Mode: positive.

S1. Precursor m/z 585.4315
{67.0546 ... 128 C5H7+ / 81.0700 ... 131 C6H9+ / 95.0856 ... 109 C7H11+ / 107.0857 ... 103 C8H11+ / 109.1014 ... 999 C8H13+ / 119.0858 ... 211 C9H11+ / 145.1015 ... 125 C11H13+ / 149.0600 ... 130 C9H9O2+ / 159.1169 ... 115 C12H15+ / 361.2329 ... 99}
Tentatively Antheraxanthin, CC(C=CC=C(C)C=CC1=C(C)CC(O)CC1(C)C)=CC=CC=C(C)C=CC=C(C)C=CC12OC1(C)CC(O)CC2(C)C or a related isomer (C40H56O3, [M+H]+). Likely class: Prenol lipids. (p = 0.63). Observed at 7.1 min.
Structure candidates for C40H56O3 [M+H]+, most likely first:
  30% capsanthin, CC(C=CC=C(C)C=CC(=O)C1(C)CC(O)CC1(C)C)=CC=CC=C(C)C=CC=C(C)C=CC1=C(C)CC(O)CC1(C)C
  26% Antheraxanthin, CC(C=CC=C(C)C=CC1=C(C)CC(O)CC1(C)C)=CC=CC=C(C)C=CC=C(C)C=CC12OC1(C)CC(O)CC2(C)C
  6% CC(=O)CCCC(C)(C)C(=O)C=CC(C)=CC=CC(C)=CC=CC=C(C)C=CC=C(C)C=CC12OC1(C)CCCC2(C)C
  38% none of these

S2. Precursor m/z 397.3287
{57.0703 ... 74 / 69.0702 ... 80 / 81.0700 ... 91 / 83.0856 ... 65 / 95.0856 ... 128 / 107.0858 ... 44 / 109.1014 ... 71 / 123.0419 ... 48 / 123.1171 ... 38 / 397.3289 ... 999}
Small ions: 123.1171 C9H15+, 109.1014 C8H13+, 107.0858 C8H11+, 95.0856 C7H11+, 83.0856 C6H11+, 81.0700 C6H9+, 69.0702 C5H9+, 57.0703 C4H9+. Observed at 7.2 min.

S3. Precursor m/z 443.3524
{69.0702 ... 254 C5H9+ / 81.0700 ... 194 C6H9+ / 83.0857 ... 204 C6H11+ / 95.0856 ... 276 C7H11+ / 109.1013 ... 178 C8H13+ / 149.0963 ... 340 C10H13O+ / 165.0912 ... 999 C10H13O2+ / 203.1072 ... 610 C13H15O2+ / 425.3413 ... 375 C29H45O2+ / 426.3473 ... 305}
Composition C29H47O3+; not identified further. This scan alone may not settle the call. (p = 0.96). Observed at 7.2 min.

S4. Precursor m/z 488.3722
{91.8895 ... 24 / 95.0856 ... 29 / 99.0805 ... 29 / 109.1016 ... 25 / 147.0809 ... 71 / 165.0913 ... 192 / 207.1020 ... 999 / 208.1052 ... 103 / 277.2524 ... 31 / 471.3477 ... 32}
Tentative formulas, best first: C30H50NO4+ 0.58. If C30H50NO4+: assigned ions: 207.1020 C12H15O3+, 165.0913 C10H13O2+, 147.0809 C10H11O+. Observed at 7.3 min.

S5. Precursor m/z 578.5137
{81.0700 ... 130 C6H9+ / 83.0856 ... 94 C6H11+ / 95.0855 ... 131 C7H11+ / 121.1014 ... 78 C9H13+ / 135.1172 ... 66 C10H15+ / 142.9388 ... 101 / 165.0912 ... 862 C10H13O2+ / 166.0945 ... 160 / 279.2321 ... 67 C18H31O2+ / 578.5123 ... 999 C34H69NNaO4+ (precursor)}
A weak lead: Cer 34:0;O3, C34H69NO4, [M+Na]+. This ion alone may not settle the call. (p = 0.51). Observed at 7.4 min.

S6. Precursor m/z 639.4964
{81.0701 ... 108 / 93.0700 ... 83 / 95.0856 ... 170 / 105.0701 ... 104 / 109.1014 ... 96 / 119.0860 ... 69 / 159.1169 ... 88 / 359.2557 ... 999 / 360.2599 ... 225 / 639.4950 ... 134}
Small ions: 159.1169 C12H15+, 119.0860 C9H11+, 109.1014 C8H13+, 105.0701 C8H9+, 95.0856 C7H11+, 93.0700 C7H9+, 81.0701 C6H9+. Observed at 7.5 min.

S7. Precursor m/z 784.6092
{133.1015 ... 73 C10H13+ / 135.1173 ... 82 C10H15+ / 161.1322 ... 74 C12H17+ / 195.1386 ... 61 C12H19O2+ / 215.1795 ... 89 C16H23+ / 247.1694 ... 105 C16H23O2+ / 339.2680 ... 120 C24H35O+ / 357.2791 ... 999 C24H37O2+ / 357.3001 ... 74 C21H41O4+ / 358.2826 ... 267}
Best ion formula, uncertain: C48H82NO7+. (p = 0.54). Observed at 7.5 min.
Structure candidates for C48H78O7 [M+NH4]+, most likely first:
  15% CC(CCC(=O)O)C1CCC2C3C(O)CC4CC(OC(=O)CCC(C)C5CCC6C7CCC8CC(O)CCC8(C)C7CC(O)C56C)CCC4(C)C3CCC12C
  12% CC(CCC(=O)OC1CCC2(C)C(C1)CC(O)C1C2CCC2(C)C(C(C)CCC(=O)O)CCC12)C1CCC2C3C(O)CC4CC(O)CCC4(C)C3CCC12C
  3% CC(CCC(=O)OC(=O)CCC(C)C1CCC2C3C(O)CC4CC(O)CCC4(C)C3CCC12C)C1CCC2C3C(O)CC4CC(O)CCC4(C)C3CCC12C
  70% none of these

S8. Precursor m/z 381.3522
{57.0704 ... 275 C4H9+ / 69.0702 ... 999 C5H9+ / 81.0701 ... 192 C6H9+ / 83.0856 ... 379 C6H11+ / 95.0855 ... 261 C7H11+ / 109.1014 ... 287 C8H13+ / 135.1171 ... 186 C10H15+ / 149.1329 ... 161 C11H17+ / 159.1169 ... 251 C12H15+ / 381.3538 ... 270 C28H45+ (precursor)}
Best ion formula, uncertain: C28H45+. Likely class: Steroids and steroid derivatives. (p = 0.81). Observed at 7.5 min.
Structure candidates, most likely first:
  11% Brassicasterol, CC(C)C(C)C=CC(C)C1CCC2C3CC=C4CC(O)CCC4(C)C3CCC12C as [M+H-H2O]+
  4% CC(C)C(C)C=CC(C)C1CCC2C3C(O)CC4CC(O)CCC4(C)C3CCC12C as [M+H-2H2O]+ (in silico)
  85% none of these

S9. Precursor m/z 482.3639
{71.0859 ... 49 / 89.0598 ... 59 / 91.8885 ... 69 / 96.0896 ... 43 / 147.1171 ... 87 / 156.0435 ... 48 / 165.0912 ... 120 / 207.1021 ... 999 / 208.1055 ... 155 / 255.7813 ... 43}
Small ions: 147.1171 C11H15+, 89.0598 C4H9O2+. Tentative formulas, best first: C31H48NO3+ 0.38. Observed at 7.7 min.

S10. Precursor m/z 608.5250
{57.0704 ... 141 C4H9+ / 81.0701 ... 303 C6H9+ / 95.0857 ... 260 C7H11+ / 109.1014 ... 303 C8H13+ / 127.1121 ... 152 C8H15O+ / 135.1171 ... 145 C10H15+ / 169.1225 ... 253 C10H17O2+ / 279.2321 ... 999 C18H31O2+ / 280.2358 ... 209 / 311.2583 ... 418 C19H35O3+}
Likely formula C37H66O5 ([M+NH4]+, ion C37H70NO5+). (p = 0.75). Observed at 7.7 min.

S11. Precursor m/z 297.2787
{57.0704 ... 825 C4H9+ / 69.0702 ... 999 C5H9+ / 71.0858 ... 651 C5H11+ / 81.0701 ... 879 C6H9+ / 83.0857 ... 878 C6H11+ / 95.0856 ... 935 C7H11+ / 97.1013 ... 909 C7H13+ / 121.1014 ... 771 C9H13+ / 135.1172 ... 893 C10H15+ / 247.2423 ... 983 C18H31+}
A weak lead: FA 18:1 methyl ester, C19H36O2, [M+H]+. (p = 0.65). Observed at 7.8 min.

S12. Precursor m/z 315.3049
{81.0700 ... 509 C6H9+ / 95.0856 ... 724 C7H11+ / 109.1015 ... 437 C8H13+ / 121.1014 ... 306 C9H13+ / 123.1171 ... 238 C9H15+ / 135.1172 ... 448 C10H15+ / 137.1330 ... 208 C10H17+ / 149.0600 ... 999 / 149.1328 ... 437 C11H17+ / 151.1483 ... 170 C11H19+}
Composition C23H39+; not identified further. (p = 0.99). Observed at 8.1 min.

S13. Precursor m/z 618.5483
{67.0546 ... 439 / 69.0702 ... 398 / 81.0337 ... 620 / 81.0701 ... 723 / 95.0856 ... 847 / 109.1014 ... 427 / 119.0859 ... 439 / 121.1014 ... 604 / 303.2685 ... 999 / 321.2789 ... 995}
Small ions: 121.1014 C9H13+, 119.0859 C9H11+, 109.1014 C8H13+, 95.0856 C7H11+, 81.0701 C6H9+, 81.0337 C5H5O+, 69.0702 C5H9+, 67.0546 C5H7+. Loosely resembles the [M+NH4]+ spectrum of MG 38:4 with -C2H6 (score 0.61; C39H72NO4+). Observed at 8.2 min.

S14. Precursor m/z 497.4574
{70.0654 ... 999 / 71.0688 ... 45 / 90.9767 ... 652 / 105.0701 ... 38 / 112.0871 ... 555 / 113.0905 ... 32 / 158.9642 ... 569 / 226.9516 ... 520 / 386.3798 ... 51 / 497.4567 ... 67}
Small ions: 112.0871 C5H10N3+, 70.0654 C4H8N+. Observed at 8.2 min.

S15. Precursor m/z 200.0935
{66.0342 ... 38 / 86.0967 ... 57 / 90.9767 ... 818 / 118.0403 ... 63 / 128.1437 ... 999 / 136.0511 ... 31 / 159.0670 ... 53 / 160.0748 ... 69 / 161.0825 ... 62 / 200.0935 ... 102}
Best ion formula, uncertain: C10H10N5+. This spectrum alone may not be enough to confirm it. Much of the strong signal is not assigned to this ion. Observed at 8.3 min.

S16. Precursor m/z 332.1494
{105.0336 ... 116 C7H5O+ / 149.0599 ... 999 C9H9O2+ / 150.0633 ... 143 / 154.1711 ... 20 / 206.1948 ... 25 / 265.2536 ... 24 / 268.8916 ... 30}
Best ion formula, uncertain: C18H22NO5+. This ion alone may not settle the call. (p = 0.86). Observed at 8.9 min.

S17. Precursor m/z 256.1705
{57.0704 ... 54 C4H9+ / 89.0598 ... 291 / 133.0863 ... 208 / 167.0858 ... 999 C13H11+ / 168.0891 ... 148 / 176.9333 ... 38 / 215.9120 ... 40 / 232.9231 ... 74 / 239.1492 ... 116 / 240.1525 ... 54}
Best ion formula, uncertain: C17H22NO+. (p = 0.42). Observed at 9.8 min.

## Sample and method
Organism: Homo sapiens
Instrument: Q Exactive
Study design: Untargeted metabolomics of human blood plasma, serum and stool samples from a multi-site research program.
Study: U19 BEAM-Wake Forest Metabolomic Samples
